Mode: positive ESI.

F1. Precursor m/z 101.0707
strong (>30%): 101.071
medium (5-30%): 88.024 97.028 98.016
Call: Ion formula probably C4H9N2O+. This scan alone may not settle the call. Eluted at 9.3 min.

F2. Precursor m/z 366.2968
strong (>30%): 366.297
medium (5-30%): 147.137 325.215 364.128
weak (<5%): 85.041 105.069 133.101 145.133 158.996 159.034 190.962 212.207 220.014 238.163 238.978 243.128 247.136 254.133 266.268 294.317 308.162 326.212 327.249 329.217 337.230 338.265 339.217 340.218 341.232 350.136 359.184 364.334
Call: The ion is C20H41NNaO3+. This ion alone may not settle the call. Eluted at 8.6 min.

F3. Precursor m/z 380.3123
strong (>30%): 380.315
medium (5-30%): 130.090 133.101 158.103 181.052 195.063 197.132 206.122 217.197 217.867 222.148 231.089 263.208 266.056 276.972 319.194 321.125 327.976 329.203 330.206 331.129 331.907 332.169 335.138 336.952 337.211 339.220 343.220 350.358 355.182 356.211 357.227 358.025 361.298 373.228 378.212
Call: The ion is C21H43NNaO3+. This ion alone may not settle the call. Eluted at 8.9 min.

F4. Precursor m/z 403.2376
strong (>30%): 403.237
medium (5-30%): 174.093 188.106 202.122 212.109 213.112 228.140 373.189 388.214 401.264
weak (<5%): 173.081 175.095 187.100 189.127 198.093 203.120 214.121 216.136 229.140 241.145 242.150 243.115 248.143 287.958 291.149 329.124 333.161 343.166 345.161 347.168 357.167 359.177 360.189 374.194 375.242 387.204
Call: The ion at 202.122 would be the monomer if this is a proton-bound dimer. Precursor loses CO to 375.242. Eluted at 9.0 min.

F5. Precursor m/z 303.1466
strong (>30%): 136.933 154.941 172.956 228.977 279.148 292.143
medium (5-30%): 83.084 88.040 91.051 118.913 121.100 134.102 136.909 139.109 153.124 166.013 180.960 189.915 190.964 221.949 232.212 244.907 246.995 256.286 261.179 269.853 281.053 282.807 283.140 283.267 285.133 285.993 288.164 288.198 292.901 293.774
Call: Precursor loses HF to 283.140. By mass alone: 88.040 C3H6NO2+, 83.084 C6H11+. Eluted at 8.3 min.

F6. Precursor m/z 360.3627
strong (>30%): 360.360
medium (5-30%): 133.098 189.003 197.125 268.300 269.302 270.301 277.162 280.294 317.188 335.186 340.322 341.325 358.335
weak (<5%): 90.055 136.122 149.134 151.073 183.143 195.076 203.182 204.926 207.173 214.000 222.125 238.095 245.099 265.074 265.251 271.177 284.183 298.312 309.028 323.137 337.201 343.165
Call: Ion formula probably C25H46N+. Eluted at 9.2 min.

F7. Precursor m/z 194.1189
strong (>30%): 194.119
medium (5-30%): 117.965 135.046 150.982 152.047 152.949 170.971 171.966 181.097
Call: Ion formula probably C11H16NO2+. This scan alone may not settle the call. Eluted at 9.4 min.

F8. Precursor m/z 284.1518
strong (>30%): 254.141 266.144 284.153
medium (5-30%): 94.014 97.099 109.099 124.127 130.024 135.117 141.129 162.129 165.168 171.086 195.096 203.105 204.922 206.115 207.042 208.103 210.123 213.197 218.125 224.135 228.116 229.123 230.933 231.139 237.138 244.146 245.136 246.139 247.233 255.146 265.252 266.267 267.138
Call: Precursor loses CH2O to 254.141. By mass alone: 141.129 C9H17O+, 135.117 C10H15+, 97.099 C7H13+. Eluted at 8.7 min.

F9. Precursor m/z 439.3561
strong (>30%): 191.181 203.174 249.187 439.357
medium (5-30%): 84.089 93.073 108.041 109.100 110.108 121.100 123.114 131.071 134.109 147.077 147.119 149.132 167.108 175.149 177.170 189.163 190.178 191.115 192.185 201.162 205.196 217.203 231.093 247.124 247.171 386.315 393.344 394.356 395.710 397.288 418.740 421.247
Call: The ion is C30H47O2+. Eluted at 9.4 min.

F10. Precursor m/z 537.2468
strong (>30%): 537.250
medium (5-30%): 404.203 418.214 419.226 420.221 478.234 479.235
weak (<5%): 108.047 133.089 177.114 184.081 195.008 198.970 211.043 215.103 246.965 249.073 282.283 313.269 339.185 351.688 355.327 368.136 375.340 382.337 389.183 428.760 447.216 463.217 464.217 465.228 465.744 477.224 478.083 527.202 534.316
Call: Ion formula probably C29H38NaO8+. Eluted at 8.6 min.

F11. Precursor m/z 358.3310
strong (>30%): 340.321 [C21H42NO2+ loss of H2O] 341.322 358.333 [C21H44NO3+ (precursor)]
medium (5-30%): 195.123 212.148 235.974 242.074 249.265 256.163 265.251 [C18H33O+ loss of C3H11NO2] 268.293 278.948 280.311 281.306 298.312 [C19H40NO+ loss of C2H4O2] 299.307 301.213 322.315 323.313 338.035 338.379 339.303 340.188 342.252 356.348 356.382
weak (<5%): 123.118 [C9H15+] 264.193 264.217 295.232 300.185 339.274 348.177
Call: Ion formula probably C21H44NO3+. Eluted at 8.9 min.

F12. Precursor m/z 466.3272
strong (>30%): 466.330 [C23H49NO6P+ (precursor)]
medium (5-30%): 81.069 [C6H9+] 95.012 [C5H3O2+] 142.024 145.097 155.010 [C3H8O5P+] 255.160 294.314 [C20H40N+] 295.320 312.324 [C20H42NO+] 321.258 323.221 328.254 336.745 371.232 [C20H36O4P+ loss of C3H13NO2] 393.243 [C19H38O6P+ loss of C4H11N] 414.786 425.287 445.128 448.321 [C23H47NO5P+ loss of H2O] 450.333 451.364 463.233 463.296 464.303
weak (<5%): 93.068 [C7H9+] 202.115 206.129 243.849 313.890 333.281 [C22H37O2+] 392.292 [C20H43NO4P+ loss of C3H6O2] 422.111 427.732 446.331 456.695
Call: Tentatively the lipid LPE O-18:1 (C23H48NO6P, [M+H]+). This scan alone may not settle the call. Eluted at 8.8 min.

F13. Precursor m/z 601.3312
strong (>30%): 341.303 [C21H41O3+] 583.324 [C27H52O11P+ loss of H2O]
medium (5-30%): 98.983 [H4O4P+] 155.007 216.128 337.239 341.270 [C20H37O4+] 342.304 343.304 398.669 477.217 482.290 544.323 575.321 [C25H52O12P+ loss of C2H2] 583.372 584.327
weak (<5%): 156.075 267.270 [C18H35O+] 268.950 335.068 340.069 341.996 354.267 358.057 387.224 427.253 433.256 483.093 531.258 [C22H44O12P+ loss of C5H10] 540.010 566.332 568.971 576.016 576.324 599.286
Call: Tentatively the lipid LPI 18:0 (C27H53O12P, [M+H]+). Eluted at 8.3 min.

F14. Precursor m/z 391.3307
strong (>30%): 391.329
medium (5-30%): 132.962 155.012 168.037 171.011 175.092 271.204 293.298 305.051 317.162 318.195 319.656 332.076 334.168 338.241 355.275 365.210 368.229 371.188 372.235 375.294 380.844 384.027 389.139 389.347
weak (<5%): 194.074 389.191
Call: Ion formula probably C27H44Na+. This ion alone may not settle the call. Eluted at 8.9 min.

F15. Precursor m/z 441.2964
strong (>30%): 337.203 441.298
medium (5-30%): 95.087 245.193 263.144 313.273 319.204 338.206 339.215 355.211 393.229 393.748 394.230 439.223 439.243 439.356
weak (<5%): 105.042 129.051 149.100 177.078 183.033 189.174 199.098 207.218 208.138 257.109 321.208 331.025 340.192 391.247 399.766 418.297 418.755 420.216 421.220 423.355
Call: Ion formula probably C21H46O7P+. This scan alone may not settle the call. Eluted at 8.9 min.

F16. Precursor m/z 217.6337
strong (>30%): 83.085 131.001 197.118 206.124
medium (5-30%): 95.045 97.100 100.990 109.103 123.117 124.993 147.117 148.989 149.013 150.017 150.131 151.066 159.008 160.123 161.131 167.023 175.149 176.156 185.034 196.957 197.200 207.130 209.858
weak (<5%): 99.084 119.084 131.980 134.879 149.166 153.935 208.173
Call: No annotation. Eluted at 9.0 min.

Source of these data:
Organism: Mus musculus
Mass spectrometer: maXis
Preparation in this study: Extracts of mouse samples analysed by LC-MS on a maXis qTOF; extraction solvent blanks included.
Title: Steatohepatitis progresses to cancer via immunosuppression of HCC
